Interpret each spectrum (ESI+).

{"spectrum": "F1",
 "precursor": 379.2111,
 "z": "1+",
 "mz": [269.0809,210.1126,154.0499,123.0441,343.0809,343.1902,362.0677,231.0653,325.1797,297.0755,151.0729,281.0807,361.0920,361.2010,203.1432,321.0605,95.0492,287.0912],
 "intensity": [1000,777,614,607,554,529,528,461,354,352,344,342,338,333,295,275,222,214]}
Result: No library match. No formula scored well. Mass differences fit H2O to 361.2010, 2 H2O to 343.1902, 3 H2O to 325.1797. Low-mass fragments fit 154.0499 C7H8NO3+, 123.0441 C7H7O2+, 95.0492 C6H7O+. Eluted at 3.8 min.

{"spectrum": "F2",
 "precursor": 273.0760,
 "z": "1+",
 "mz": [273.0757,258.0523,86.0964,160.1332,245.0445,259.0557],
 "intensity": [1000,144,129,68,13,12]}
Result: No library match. No formula scored well. Low-mass fragments fit 86.0964 C5H12N+. Often a marker: 86.0964 (leucine or isoleucine immonium); isomers are possible. Eluted at 3.8 min.

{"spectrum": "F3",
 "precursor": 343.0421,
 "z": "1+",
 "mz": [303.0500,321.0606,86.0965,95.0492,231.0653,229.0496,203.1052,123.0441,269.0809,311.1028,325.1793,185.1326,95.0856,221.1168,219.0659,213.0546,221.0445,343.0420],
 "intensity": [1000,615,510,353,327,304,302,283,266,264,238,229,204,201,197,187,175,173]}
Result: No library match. No formula scored well. Low-mass fragments fit 123.0441 C7H7O2+, 95.0856 C7H11+, 95.0492 C6H7O+, 86.0965 C5H12N+. Often a marker: 86.0965 (leucine or isoleucine immonium); isomers are possible. Eluted at 3.8 min.

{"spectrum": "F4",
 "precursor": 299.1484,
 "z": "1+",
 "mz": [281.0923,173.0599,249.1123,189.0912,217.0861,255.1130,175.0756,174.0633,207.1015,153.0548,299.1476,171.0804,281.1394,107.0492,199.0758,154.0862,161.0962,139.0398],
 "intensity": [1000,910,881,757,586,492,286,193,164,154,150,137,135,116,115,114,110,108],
 "ion": ["","","C14H17O4+ (loss of CH6O2)","C12H13O2+","C13H13O3+ (loss of C2H10O3)","","","","C12H15O3+ (loss of C3H8O3)","C8H9O3+","precursor","C12H11O+","C15H21O5+ (loss of H2O)","C7H7O+","C13H11O2+","","C11H13O+","C7H7O3+"]}
Result: Ion formula probably C15H23O6+. This ion alone may not settle the call. Estimated probability 0.70. Eluted at 3.8 min.

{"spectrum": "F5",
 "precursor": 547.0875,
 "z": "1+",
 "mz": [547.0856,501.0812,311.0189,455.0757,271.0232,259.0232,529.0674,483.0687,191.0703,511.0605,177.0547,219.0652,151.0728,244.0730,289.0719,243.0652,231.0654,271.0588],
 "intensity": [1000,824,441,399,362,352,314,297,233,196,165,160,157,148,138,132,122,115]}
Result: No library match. No formula scored well. Mass differences fit CH2O2 to 501.0812. Eluted at 3.8 min.

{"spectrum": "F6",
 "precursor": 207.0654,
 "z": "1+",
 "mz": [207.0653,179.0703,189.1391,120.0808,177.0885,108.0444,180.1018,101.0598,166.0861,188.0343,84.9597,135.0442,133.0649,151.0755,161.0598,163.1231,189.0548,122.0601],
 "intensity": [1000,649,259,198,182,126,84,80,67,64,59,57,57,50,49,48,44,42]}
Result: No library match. No formula scored well. Mass differences fit CO to 179.0703. Low-mass fragments fit 151.0755 C9H11O2+, 101.0598 C5H9O2+. Eluted at 3.8 min.

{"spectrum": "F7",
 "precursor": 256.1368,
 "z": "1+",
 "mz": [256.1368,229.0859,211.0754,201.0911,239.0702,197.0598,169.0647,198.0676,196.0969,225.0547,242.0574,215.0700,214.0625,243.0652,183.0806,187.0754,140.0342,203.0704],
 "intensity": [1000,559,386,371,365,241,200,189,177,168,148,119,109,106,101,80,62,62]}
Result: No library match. No formula scored well. Eluted at 3.8 min.

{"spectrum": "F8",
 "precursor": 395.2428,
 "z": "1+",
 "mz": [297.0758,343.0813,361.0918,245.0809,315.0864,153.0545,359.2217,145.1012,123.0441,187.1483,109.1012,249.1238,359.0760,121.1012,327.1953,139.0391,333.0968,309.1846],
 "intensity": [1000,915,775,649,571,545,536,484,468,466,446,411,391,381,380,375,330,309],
 "ion": ["","","","","","C8H9O3+","C22H31O4+ (loss of 2 H2O)","C11H13+","C7H7O2+","C14H19+","C8H13+","","","C9H13+","C21H27O3+ (loss of CH8O3)","C7H7O3+","","C21H25O2+ (loss of CH10O4)"]}
Result: Likely formula C22H34O6 ([M+H]+, ion C22H35O6+). Class: Prenol lipids. This scan alone may not settle the call. Estimated probability 0.87. Eluted at 3.8 min.

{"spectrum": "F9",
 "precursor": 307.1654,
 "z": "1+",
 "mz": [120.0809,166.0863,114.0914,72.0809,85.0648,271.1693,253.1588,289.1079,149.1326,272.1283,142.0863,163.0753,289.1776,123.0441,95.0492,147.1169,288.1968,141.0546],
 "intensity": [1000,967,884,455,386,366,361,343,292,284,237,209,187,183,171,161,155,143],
 "ion": ["C8H10N+","C9H12NO2+","C6H12NO+","C4H10N+","C5H9O+","","","","C11H17+","C16H18NO3+ (loss of H2O + NH3)","C7H12NO2+","C10H11O2+","","C7H7O2+","C6H7O+","C11H15+","","C7H9O3+"]}
Result: Likely formula C16H22N2O4 ([M+H]+, ion C16H23N2O4+). Class: Carboxylic acids and derivatives. This scan alone may not settle the call. Estimated probability 0.92. Eluted at 3.8 min.
Possible structures for C16H22N2O4 [M+H]+ (probability): 0.23 Acetyl-valyl-phenylalanine, CC(=O)NC(C(=O)NC(Cc1ccccc1)C(=O)O)C(C)C; 0.77 none of these

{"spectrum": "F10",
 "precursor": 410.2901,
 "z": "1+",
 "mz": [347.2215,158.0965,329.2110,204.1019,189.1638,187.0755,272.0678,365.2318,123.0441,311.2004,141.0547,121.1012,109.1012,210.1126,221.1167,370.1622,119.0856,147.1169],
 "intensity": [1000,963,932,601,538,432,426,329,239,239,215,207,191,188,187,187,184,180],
 "ion": ["C21H31O4+ (loss of C2H9NO)","C11H12N+","C21H29O3+ (loss of C2H11NO2)","C12H14NO2+","C14H21+","C12H11O2+","","C21H33O5+ (loss of C2H7N)","C7H7O2+","C21H27O2+ (loss of C2H13NO3)","C7H9O3+","C9H13+","C8H13+","C11H16NO3+","C13H17O3+","","C9H11+","C11H15+"]}
Result: Ion formula probably C23H40NO5+. Estimated probability 0.77. Eluted at 3.9 min.

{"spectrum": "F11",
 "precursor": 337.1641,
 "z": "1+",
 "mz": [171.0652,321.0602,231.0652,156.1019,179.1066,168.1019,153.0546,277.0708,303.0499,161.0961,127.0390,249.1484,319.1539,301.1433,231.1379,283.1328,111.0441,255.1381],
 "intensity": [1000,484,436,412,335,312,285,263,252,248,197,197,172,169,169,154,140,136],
 "ion": ["C8H11O4+","","","","C11H15O2+","","C8H9O3+","","","C11H13O+","C6H7O3+","C15H21O3+ (loss of C3H4O3)","C18H23O5+ (loss of H2O)","C18H21O4+ (loss of 2 H2O)","C15H19O2+","C18H19O3+ (loss of 3 H2O)","C6H7O2+","C17H19O2+ (loss of CH6O4)"]}
Result: Likely formula C18H24O6 ([M+H]+, ion C18H25O6+). Estimated probability 0.90. Eluted at 3.9 min.

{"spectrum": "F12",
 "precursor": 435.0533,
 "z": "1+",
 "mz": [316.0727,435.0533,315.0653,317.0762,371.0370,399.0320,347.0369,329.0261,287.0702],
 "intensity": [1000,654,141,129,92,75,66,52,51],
 "ion": ["C20H12O4+•","precursor","C20H11O4+","","","","C20H11O4S+ (loss of C3H4O3)","","C19H11O3+"]}
Result: Ion formula probably C23H15O7S+. This ion alone may not settle the call. Estimated probability 0.76. Eluted at 3.9 min.

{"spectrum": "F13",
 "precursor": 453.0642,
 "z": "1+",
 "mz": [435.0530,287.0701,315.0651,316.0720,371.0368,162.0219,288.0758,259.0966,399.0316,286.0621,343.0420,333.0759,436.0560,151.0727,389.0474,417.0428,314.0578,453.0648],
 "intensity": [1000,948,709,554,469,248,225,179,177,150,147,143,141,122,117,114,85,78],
 "ion": ["C23H15O7S+ (loss of H2O)","C19H11O3+","C20H11O4+","","","","","","","C19H10O3+•","C21H11O3S+","C20H13O5+","","","C22H13O5S+ (loss of CH2O2 + H2O)","C23H13O6S+ (loss of 2 H2O)","","precursor"]}
Result: Likely formula C23H16O8S ([M+H]+, ion C23H17O8S+). Estimated probability 0.77. Eluted at 3.9 min.

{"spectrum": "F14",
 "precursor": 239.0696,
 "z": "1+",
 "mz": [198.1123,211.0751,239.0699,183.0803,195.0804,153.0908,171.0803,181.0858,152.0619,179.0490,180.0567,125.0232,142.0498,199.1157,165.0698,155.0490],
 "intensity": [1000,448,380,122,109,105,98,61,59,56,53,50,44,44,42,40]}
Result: Ion formula probably C15H11O3+. Some main peaks are unassigned, so the spectrum may be mixed. Eluted at 3.9 min.

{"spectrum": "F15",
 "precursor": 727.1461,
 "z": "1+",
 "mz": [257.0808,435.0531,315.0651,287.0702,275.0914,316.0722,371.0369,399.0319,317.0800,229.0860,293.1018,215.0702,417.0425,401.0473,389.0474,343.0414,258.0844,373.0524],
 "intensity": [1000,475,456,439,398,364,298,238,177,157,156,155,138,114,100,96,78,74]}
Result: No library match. Candidate ion formulas, none certain: C29H31N2O20+, score 0.45. Eluted at 3.9 min.

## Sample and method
Organism or sample type: Alternaria
Mass spectrometer: Q Exactive
Preparation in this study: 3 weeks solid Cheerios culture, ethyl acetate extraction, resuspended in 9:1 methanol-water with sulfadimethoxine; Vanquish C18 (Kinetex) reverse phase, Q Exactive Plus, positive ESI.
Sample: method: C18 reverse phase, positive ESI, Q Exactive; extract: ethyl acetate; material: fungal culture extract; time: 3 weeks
Project: Chemical and Genetic Fungal Diversity
Repository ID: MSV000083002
